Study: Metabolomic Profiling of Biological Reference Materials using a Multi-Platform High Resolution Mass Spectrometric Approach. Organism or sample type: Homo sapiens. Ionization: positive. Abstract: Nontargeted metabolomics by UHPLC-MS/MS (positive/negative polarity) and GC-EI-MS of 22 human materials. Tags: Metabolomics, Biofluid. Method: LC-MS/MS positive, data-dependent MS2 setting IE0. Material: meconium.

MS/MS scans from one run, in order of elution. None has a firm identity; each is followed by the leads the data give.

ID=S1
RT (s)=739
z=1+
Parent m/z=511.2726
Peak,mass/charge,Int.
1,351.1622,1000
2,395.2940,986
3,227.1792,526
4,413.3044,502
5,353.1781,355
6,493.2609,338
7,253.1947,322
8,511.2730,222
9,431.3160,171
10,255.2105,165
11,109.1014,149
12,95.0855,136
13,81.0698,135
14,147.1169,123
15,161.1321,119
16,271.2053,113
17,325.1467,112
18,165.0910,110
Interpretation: Tentative composition C27H43O7S+. (p = 0.76).
Assigned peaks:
  81.0698 C6H9+
  95.0855 C7H11+
  109.1014 C8H13+
  147.1169 C11H15+
  161.1321 C12H17+
  165.0910 C10H13O2+
  227.1792 C17H23+
  253.1947 C19H25+
  255.2105 C19H27+
  271.2053 C19H27O+
  325.1467 C17H25O4S+
  351.1622 C19H27O4S+
  353.1781 C19H29O4S+
  413.3044 C27H41O3+ (H2O4S lost)
  431.3160 C27H43O4+ (SO3 lost)
  493.2609 C27H41O6S+ (H2O lost)
  511.2730 C27H43O7S+ precursor

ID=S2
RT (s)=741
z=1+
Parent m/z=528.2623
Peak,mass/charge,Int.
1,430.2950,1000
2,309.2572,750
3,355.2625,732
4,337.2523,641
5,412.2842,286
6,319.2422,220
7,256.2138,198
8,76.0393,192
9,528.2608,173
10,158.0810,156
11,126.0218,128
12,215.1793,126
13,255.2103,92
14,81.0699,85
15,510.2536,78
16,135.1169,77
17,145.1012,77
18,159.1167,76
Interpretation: Ion C26H42NO8S+, likely [M+H]+ of C26H41NO8S; structure open. (p = 0.80).
Structure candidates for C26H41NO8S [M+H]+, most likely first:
  CC(CCC(=O)NCC(=O)O)C1CCC2C3CCC4CC(OS(=O)(=O)O)CCC4(C)C3CC(=O)C12C (in silico), p=12%
  not listed, p=88%
Assigned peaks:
  76.0393 C2H6NO2+
  81.0699 C6H9+
  126.0218 C2H8NO3S+
  135.1169 C10H15+
  145.1012 C11H13+
  158.0810 C7H12NO3+
  159.1167 C12H15+
  215.1793 C16H23+
  255.2103 C19H27+
  309.2572 C23H33+
  319.2422 C24H31+
  337.2523 C24H33O+
  355.2625 C24H35O2+
  430.2950 C26H40NO4+ (H2O4S lost)
  510.2536 C26H40NO7S+ (H2O lost)
  528.2608 C26H42NO8S+ precursor

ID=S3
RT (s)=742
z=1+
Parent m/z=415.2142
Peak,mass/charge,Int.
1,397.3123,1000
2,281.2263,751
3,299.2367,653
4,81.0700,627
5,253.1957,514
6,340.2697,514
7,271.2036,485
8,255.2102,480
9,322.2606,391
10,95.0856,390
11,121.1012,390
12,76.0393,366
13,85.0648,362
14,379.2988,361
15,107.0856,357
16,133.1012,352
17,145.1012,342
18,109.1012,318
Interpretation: Tentative composition C21H35O6S+. Another ion of the same compound would help confirm this. (p = 0.78).
Assigned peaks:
  81.0700 C6H9+
  85.0648 C5H9O+
  95.0856 C7H11+
  107.0856 C8H11+
  109.1012 C8H13+
  121.1012 C9H13+
  133.1012 C10H13+
  145.1012 C11H13+
  253.1957 C19H25+
  255.2102 C19H27+

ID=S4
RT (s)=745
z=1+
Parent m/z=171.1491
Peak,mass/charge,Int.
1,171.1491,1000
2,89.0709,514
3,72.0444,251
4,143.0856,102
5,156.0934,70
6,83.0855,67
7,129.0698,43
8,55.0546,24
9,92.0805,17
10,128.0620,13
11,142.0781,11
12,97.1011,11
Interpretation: Ion C9H19N2O+, likely [M+H]+ of C9H18N2O; structure open. (p = 0.89).
Structure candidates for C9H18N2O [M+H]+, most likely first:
  3-Cyclohexyl-1,1-dimethylurea, CN(C)C(=O)NC1CCCCC1, p=27%
  not listed, p=73%
Assigned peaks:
  55.0546 C4H7+
  72.0444 C3H6NO+ (C6H13N lost)
  83.0855 C6H11+ (C3H8N2O lost)
  89.0709 C3H9N2O+ (C6H10 lost)
  171.1491 C9H19N2O+ precursor

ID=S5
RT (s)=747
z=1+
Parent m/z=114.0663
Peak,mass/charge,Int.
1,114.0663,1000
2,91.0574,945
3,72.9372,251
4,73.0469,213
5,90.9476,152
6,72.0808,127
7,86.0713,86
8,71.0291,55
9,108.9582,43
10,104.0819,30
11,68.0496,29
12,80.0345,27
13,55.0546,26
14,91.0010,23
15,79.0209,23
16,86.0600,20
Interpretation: Tentative composition C4H8N3O+. The call may need more than this one scan. Much of the strong signal is not assigned to this ion.

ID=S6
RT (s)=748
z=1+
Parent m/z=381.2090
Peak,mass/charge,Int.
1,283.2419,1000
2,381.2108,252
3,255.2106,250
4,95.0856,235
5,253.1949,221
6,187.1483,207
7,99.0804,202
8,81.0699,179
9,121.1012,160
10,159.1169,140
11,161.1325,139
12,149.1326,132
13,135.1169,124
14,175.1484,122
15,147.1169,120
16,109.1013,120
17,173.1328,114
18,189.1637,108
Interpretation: Tentative composition C21H33O4S+. (p = 0.74).
Assigned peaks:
  81.0699 C6H9+
  95.0856 C7H11+
  99.0804 C6H11O+
  109.1013 C8H13+
  121.1012 C9H13+
  135.1169 C10H15+
  147.1169 C11H15+
  149.1326 C11H17+
  159.1169 C12H15+
  161.1325 C12H17+
  173.1328 C13H17+
  175.1484 C13H19+
  187.1483 C14H19+
  189.1637 C14H21+
  253.1949 C19H25+
  255.2106 C19H27+
  283.2419 C21H31+ (H2O4S lost)
  381.2108 C21H33O4S+ precursor

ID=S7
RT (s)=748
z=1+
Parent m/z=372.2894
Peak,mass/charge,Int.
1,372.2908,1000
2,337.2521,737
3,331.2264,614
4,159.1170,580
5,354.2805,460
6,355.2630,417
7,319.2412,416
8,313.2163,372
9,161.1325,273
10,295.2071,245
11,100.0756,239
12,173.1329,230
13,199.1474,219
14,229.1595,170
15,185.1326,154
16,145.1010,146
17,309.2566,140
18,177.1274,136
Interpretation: Ion C24H38NO2+, likely [M+H-2H2O]+ of C24H41NO4; structure open. (p = 0.76).
Assigned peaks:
  100.0756 C5H10NO+
  145.1010 C11H13+
  159.1170 C12H15+
  161.1325 C12H17+
  173.1329 C13H17+
  177.1274 C12H17O+
  185.1326 C14H17+
  199.1474 C15H19+
  229.1595 C16H21O+
  309.2566 C23H33+ (CH5NO2 lost)
  313.2163 C21H29O2+ (C3H9N lost)
  319.2412 C24H31+ (2 H2O + NH3 lost)
  337.2521 C24H33O+ (H2O + NH3 lost)
  355.2630 C24H35O2+ (NH3 lost)
  372.2908 C24H38NO2+ precursor

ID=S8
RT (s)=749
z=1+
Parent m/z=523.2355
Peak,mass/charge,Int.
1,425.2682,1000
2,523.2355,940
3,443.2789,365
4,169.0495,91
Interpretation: Neutral losses: SO3 to 443.2789. Tentative formulas, best first: C27H39O8S+ (score 0.72, explains 97%); C27H41O6P2+ (score 0.25, explains 100%). The first would be C27H38O8S as [M+H]+. Assuming C27H39O8S+: assigned ions: 443.2789 C27H39O5+, 425.2682 C27H37O4+, 169.0495 C8H9O4+. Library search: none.

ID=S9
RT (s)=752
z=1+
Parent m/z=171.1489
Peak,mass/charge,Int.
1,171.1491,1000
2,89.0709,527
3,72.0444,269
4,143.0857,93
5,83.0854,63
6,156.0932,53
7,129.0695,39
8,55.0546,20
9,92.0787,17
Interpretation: Ion C9H19N2O+, likely [M+H]+ of C9H18N2O; structure open. (p = 0.90).
Structure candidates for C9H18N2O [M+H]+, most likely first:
  3-Cyclohexyl-1,1-dimethylurea, CN(C)C(=O)NC1CCCCC1, p=36%
  not listed, p=64%
Assigned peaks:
  72.0444 C3H6NO+ (C6H13N lost)
  83.0854 C6H11+ (C3H8N2O lost)
  89.0709 C3H9N2O+ (C6H10 lost)
  171.1491 C9H19N2O+ precursor

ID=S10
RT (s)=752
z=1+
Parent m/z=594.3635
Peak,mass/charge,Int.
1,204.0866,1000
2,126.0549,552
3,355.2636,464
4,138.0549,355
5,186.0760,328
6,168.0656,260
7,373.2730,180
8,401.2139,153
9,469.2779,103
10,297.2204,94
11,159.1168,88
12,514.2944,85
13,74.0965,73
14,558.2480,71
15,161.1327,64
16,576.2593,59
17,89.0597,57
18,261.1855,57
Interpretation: Tentative formulas, best first: C32H52NO9+ (score 0.78, explains 89%). Assuming C32H52NO9+: fragments: 469.2779 C25H41O8+, 373.2730 C24H37O3+, 355.2636 C24H35O2+, 297.2204 C21H29O+, 261.1855 C17H25O2+, 204.0866 C8H14NO5+, 186.0760 C8H12NO4+, 168.0656 C8H10NO3+, 161.1327 C12H17+, 159.1168 C12H15+. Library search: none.

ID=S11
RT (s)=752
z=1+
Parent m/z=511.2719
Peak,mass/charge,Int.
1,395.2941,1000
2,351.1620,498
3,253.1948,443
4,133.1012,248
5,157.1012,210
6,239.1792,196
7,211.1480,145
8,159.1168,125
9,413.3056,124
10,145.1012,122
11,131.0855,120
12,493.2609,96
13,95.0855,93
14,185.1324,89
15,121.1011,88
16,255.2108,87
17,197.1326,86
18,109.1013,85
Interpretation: Ion C27H43O7S+, likely [M+H]+ of C27H42O7S; structure open. (p = 0.74).
Assigned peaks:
  95.0855 C7H11+
  109.1013 C8H13+
  121.1011 C9H13+
  131.0855 C10H11+
  133.1012 C10H13+
  145.1012 C11H13+
  157.1012 C12H13+
  159.1168 C12H15+
  185.1324 C14H17+
  197.1326 C15H17+
  211.1480 C16H19+
  239.1792 C18H23+
  253.1948 C19H25+
  255.2108 C19H27+
  351.1620 C19H27O4S+
  413.3056 C27H41O3+ (H2O4S lost)
  493.2609 C27H41O6S+ (H2O lost)

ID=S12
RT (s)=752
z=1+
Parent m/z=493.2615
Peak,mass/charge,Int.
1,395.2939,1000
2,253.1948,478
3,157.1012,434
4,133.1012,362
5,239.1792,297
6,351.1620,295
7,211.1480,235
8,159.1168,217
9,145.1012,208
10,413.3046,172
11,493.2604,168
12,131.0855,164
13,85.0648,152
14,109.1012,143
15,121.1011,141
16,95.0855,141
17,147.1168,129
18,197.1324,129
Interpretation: Tentative composition C27H41O6S+. Another ion of the same compound would help confirm this. (p = 0.74).
Assigned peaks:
  85.0648 C5H9O+
  95.0855 C7H11+
  109.1012 C8H13+
  121.1011 C9H13+
  131.0855 C10H11+
  133.1012 C10H13+
  145.1012 C11H13+
  147.1168 C11H15+
  157.1012 C12H13+
  159.1168 C12H15+
  197.1324 C15H17+
  211.1480 C16H19+
  239.1792 C18H23+
  253.1948 C19H25+
  351.1620 C19H27O4S+
  395.2939 C27H39O2+ (H2O4S lost)
  413.3046 C27H41O3+ (SO3 lost)
  493.2604 C27H41O6S+ precursor

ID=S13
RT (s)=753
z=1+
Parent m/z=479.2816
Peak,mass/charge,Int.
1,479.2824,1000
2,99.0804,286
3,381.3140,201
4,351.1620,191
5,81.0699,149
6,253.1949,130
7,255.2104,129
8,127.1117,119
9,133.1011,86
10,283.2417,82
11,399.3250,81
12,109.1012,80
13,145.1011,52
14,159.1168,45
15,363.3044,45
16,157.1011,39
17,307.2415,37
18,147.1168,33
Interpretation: Tentative composition C27H43O5S+. (p = 0.56).
Assigned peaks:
  81.0699 C6H9+
  99.0804 C6H11O+
  109.1012 C8H13+
  127.1117 C8H15O+
  133.1011 C10H13+
  145.1011 C11H13+
  147.1168 C11H15+
  157.1011 C12H13+
  159.1168 C12H15+
  253.1949 C19H25+
  255.2104 C19H27+
  283.2417 C21H31+
  307.2415 C23H31+
  351.1620 C19H27O4S+
  381.3140 C27H41O+ (H2O4S lost)
  399.3250 C27H43O2+ (SO3 lost)
  479.2824 C27H43O5S+ precursor

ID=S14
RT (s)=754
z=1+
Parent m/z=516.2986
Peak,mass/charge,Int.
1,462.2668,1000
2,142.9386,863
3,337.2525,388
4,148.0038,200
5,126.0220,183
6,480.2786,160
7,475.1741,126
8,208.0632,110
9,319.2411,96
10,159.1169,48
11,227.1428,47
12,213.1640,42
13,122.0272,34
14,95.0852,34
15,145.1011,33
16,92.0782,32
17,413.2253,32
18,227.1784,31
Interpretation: Ion C26H46NO7S+, likely [M+H]+ of C26H45NO7S; structure open. (p = 0.79).
Structure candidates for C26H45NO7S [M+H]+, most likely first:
  taurohyocholic acid, CC(CCC(=O)NCCS(=O)(=O)O)C1CCC2C3C(O)C(O)C4CC(O)CCC4(C)C3CCC12C, p=22%
  CC(CCC(=O)NCCS(=O)(=O)O)C1CCC2C3(O)CCC4CC(O)CCC4(C)C3CC(O)C12C, p=12%
  CC(CCC(=O)NCCS(=O)(=O)O)C1CCC2C3CC(O)C4CC(O)CCC4(C)C3CC(O)C12C, p=4%
  not listed, p=62%
Assigned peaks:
  126.0220 C2H8NO3S+
  159.1169 C12H15+
  208.0632 C7H14NO4S+
  213.1640 C16H21+
  227.1428 C16H19O+
  319.2411 C24H31+
  337.2525 C24H33O+
  462.2668 C26H40NO4S+ (3 H2O lost)
  480.2786 C26H42NO5S+ (2 H2O lost)

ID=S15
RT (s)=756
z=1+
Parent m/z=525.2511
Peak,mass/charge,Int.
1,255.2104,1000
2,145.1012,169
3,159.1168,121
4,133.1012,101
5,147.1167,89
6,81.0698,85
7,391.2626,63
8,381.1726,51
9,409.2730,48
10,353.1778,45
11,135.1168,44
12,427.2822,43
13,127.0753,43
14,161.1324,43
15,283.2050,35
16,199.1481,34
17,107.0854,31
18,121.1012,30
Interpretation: Tentative composition C27H41O8S+. (p = 0.54).
Assigned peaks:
  81.0698 C6H9+
  127.0753 C7H11O2+
  133.1012 C10H13+
  135.1168 C10H15+
  145.1012 C11H13+
  147.1167 C11H15+
  159.1168 C12H15+
  161.1324 C12H17+
  255.2104 C19H27+
  353.1778 C19H29O4S+
  381.1726 C20H29O5S+

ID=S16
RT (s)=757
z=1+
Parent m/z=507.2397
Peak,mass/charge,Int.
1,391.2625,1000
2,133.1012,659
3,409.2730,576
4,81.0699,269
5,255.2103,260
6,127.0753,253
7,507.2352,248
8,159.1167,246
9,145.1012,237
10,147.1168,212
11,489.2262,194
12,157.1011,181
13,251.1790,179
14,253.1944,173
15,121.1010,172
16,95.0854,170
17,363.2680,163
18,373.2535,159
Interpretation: Low-mass fragments fit 159.1167 C12H15+, 157.1011 C12H13+, 147.1168 C11H15+, 145.1012 C11H13+, 133.1012 C10H13+, 127.0753 C7H11O2+, 121.1010 C9H13+, 95.0854 C7H11+, 81.0699 C6H9+. No confident formula. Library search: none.

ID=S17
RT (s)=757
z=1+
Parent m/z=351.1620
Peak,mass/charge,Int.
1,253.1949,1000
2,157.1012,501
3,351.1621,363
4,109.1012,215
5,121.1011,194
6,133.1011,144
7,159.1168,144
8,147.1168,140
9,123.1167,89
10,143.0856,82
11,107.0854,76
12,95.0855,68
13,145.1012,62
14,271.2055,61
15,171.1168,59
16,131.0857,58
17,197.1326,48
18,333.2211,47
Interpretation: Tentative composition C19H27O4S+. (p = 0.54).
Assigned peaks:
  95.0855 C7H11+
  107.0854 C8H11+
  109.1012 C8H13+
  121.1011 C9H13+
  123.1167 C9H15+
  131.0857 C10H11+
  133.1011 C10H13+
  143.0856 C11H11+
  145.1012 C11H13+
  147.1168 C11H15+
  157.1012 C12H13+
  159.1168 C12H15+
  171.1168 C13H15+
  197.1326 C15H17+
  253.1949 C19H25+ (H2O4S lost)
  271.2055 C19H27O+ (SO3 lost)
  351.1621 C19H27O4S+ precursor

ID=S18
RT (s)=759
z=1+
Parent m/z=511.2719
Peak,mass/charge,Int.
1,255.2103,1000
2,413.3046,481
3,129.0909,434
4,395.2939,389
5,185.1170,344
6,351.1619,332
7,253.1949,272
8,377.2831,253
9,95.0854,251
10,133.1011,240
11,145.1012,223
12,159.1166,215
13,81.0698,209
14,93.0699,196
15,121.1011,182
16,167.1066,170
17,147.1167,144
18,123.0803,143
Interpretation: Ion C27H43O7S+, likely [M+H]+ of C27H42O7S; structure open. (p = 0.85).
Assigned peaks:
  81.0698 C6H9+
  93.0699 C7H9+
  95.0854 C7H11+
  121.1011 C9H13+
  123.0803 C8H11O+
  129.0909 C7H13O2+
  133.1011 C10H13+
  145.1012 C11H13+
  147.1167 C11H15+
  159.1166 C12H15+
  167.1066 C10H15O2+
  185.1170 C10H17O3+
  253.1949 C19H25+
  255.2103 C19H27+
  351.1619 C19H27O4S+
  413.3046 C27H41O3+ (H2O4S lost)

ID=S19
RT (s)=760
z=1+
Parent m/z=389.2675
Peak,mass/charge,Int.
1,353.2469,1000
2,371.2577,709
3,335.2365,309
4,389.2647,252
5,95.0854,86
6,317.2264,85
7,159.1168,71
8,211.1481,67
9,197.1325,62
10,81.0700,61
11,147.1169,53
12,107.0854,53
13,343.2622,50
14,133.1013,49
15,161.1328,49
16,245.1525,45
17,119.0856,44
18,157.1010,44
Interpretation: Tentatively 3-Dehydrocholic acid, CC(CCC(=O)O)C1CCC2C3C(O)CC4CC(=O)CCC4(C)C3CC(O)C12C or a related isomer (C24H38O5, [M+H-H2O]+). This scan alone may not settle the call. (p = 0.69).
Structure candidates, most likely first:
  3-Dehydrocholic acid, CC(CCC(=O)O)C1CCC2C3C(O)CC4CC(=O)CCC4(C)C3CC(O)C12C as [M+H-H2O]+, p=32%
  2b-Hydroxycholate, CC(CCC(=O)O)C1CCC2C3C(O)CC4CC(O)C(O)CC4(C)C3CC(O)C12C as [M+H-2H2O]+, p=5%
  CC(CCC(=O)O)C1CCC2C3CCC4CC(O)CC(=O)C4(C)C3CC(O)C12C as [M+H-H2O]+, p=5%
  7alpha-hydroxy-3-oxochol-4-en-24-oate, CC(CCC(=O)O)C1CCC2C3C(O)CC4=CC(=O)CCC4(C)C3CCC12C as [M+H]+, p=3%
  not listed, p=55%
Assigned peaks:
  81.0700 C6H9+
  95.0854 C7H11+
  107.0854 C8H11+
  119.0856 C9H11+
  133.1013 C10H13+
  147.1169 C11H15+
  157.1010 C12H13+
  159.1168 C12H15+
  161.1328 C12H17+
  197.1325 C15H17+
  211.1481 C16H19+
  245.1525 C16H21O2+
  317.2264 C24H29+ (H8O4 lost)
  335.2365 C24H31O+ (3 H2O lost)
  343.2622 C23H35O2+ (CH2O2 lost)
  353.2469 C24H33O2+ (2 H2O lost)
  371.2577 C24H35O3+ (H2O lost)
  389.2647 C24H37O4+ precursor

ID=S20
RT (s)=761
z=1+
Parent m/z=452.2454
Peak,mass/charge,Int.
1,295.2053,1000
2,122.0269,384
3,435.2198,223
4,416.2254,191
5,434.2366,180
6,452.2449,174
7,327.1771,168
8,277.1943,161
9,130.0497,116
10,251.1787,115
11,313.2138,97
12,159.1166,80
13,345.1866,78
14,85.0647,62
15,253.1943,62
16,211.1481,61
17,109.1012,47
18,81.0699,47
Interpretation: Ion C24H38NO5S+, likely [M+H]+ of C24H37NO5S; structure open. (p = 0.81).
Assigned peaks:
  81.0699 C6H9+
  85.0647 C5H9O+
  109.1012 C8H13+
  122.0269 C3H8NO2S+
  130.0497 C5H8NO3+
  159.1166 C12H15+
  211.1481 C16H19+
  251.1787 C19H23+
  253.1943 C19H25+
  277.1943 C21H25+
  295.2053 C21H27O+
  327.1771 C21H27OS+
  416.2254 C24H34NO3S+ (2 H2O lost)
  434.2366 C24H36NO4S+ (H2O lost)
  435.2198 C24H35O5S+ (NH3 lost)
  452.2449 C24H38NO5S+ precursor

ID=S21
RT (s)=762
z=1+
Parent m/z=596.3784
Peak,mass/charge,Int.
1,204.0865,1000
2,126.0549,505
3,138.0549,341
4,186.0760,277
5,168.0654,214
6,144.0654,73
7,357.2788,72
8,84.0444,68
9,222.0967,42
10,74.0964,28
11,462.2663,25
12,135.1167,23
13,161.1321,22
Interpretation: Tentatively CC(=O)NC1C(OC2CC3C4CCC(C(C)CCC(=O)O)C4(C)CCC3C3(C)CCC(O)CC23)OC(CO)C(O)C1O or a related isomer (C32H53NO9, [M+H]+). (p = 0.52).
Structure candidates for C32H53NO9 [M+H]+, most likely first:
  CC(=O)NC1C(OC2CC3C4CCC(C(C)CCC(=O)O)C4(C)CCC3C3(C)CCC(O)CC23)OC(CO)C(O)C1O, p=9%
  CC(=O)NC1C(OC2CCC3(C)C(C2)CC(O)C2C3CCC3(C)C(C(C)CCC(=O)O)CCC23)OC(CO)C(O)C1O, p=8%
  CC(=O)NC1C(OC2CC3CC(O)CCC3(C)C3CCC4(C)C(C(C)CCC(=O)O)CCC4C23)OC(CO)C(O)C1O, p=5%
  CC(=O)NC1C(OC2CCC3(C)C(CCC4C3CC(O)C3(C)C(C(C)CCC(=O)O)CCC43)C2)OC(CO)C(O)C1O, p=5%
  CC(=O)NC1C(OC2CCC3(C)C(C2)C(O)CC2C4CCC(C(C)CCC(=O)O)C4(C)CCC23)OC(CO)C(O)C1O, p=4%
  not listed, p=69%
Assigned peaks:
  84.0444 C4H6NO+
  126.0549 C6H8NO2+
  138.0549 C7H8NO2+
  144.0654 C6H10NO3+
  168.0654 C8H10NO3+
  186.0760 C8H12NO4+
  204.0865 C8H14NO5+
  222.0967 C8H16NO6+
  357.2788 C24H37O2+

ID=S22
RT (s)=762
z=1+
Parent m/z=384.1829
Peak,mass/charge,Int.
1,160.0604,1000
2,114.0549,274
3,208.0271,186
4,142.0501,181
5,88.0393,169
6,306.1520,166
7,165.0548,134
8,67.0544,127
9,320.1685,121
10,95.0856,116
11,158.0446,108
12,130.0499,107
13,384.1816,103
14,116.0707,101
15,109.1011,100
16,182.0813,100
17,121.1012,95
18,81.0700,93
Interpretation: Tentative composition C19H30NO5S+. Another ion of the same compound would help confirm this. (p = 0.66).
Assigned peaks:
  67.0544 C5H7+
  81.0700 C6H9+
  95.0856 C7H11+
  109.1011 C8H13+
  121.1012 C9H13+
  158.0446 C6H8NO4+
  160.0604 C6H10NO4+
  165.0548 C9H9O3+
  182.0813 C9H12NO3+
  208.0271 C6H10NO5S+
  306.1520 C17H24NO2S+ (C2H6O3 lost)
  320.1685 C18H26NO2S+ (CH2O2 + H2O lost)
  384.1816 C19H30NO5S+ precursor

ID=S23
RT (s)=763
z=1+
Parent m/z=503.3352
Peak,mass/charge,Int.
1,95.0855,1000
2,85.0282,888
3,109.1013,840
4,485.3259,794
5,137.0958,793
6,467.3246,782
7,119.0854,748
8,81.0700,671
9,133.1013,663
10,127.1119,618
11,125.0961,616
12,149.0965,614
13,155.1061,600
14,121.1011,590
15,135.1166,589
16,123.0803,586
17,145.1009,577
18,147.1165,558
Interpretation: Tentative composition C30H47O6+. This scan alone may not settle the call. (p = 0.82).
Assigned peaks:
  81.0700 C6H9+
  85.0282 C4H5O2+
  95.0855 C7H11+
  109.1013 C8H13+
  119.0854 C9H11+
  121.1011 C9H13+
  123.0803 C8H11O+
  125.0961 C8H13O+
  127.1119 C8H15O+
  133.1013 C10H13+
  135.1166 C10H15+
  137.0958 C9H13O+
  145.1009 C11H13+
  147.1165 C11H15+
  149.0965 C10H13O+
  155.1061 C9H15O2+
  485.3259 C30H45O5+ (H2O lost)

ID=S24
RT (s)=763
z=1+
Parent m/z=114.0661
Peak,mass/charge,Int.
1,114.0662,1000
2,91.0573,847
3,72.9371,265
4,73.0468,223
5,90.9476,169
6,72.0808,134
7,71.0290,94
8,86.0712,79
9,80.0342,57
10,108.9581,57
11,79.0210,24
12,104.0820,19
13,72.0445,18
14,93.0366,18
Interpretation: Tentative composition C4H8N3O+. The call may need more than this one scan. Much of the strong signal is not assigned to this ion.

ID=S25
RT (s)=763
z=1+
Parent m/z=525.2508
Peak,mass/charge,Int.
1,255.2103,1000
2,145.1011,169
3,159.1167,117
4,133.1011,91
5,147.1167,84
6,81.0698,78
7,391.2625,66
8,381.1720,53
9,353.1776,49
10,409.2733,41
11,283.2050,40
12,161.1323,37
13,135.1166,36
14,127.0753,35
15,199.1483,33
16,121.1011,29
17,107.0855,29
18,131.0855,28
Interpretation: Tentative composition C27H41O8S+. (p = 0.54).
Assigned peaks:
  81.0698 C6H9+
  133.1011 C10H13+
  145.1011 C11H13+
  147.1167 C11H15+
  159.1167 C12H15+
  255.2103 C19H27+
  283.2050 C20H27O+
  353.1776 C19H29O4S+
  381.1720 C20H29O5S+
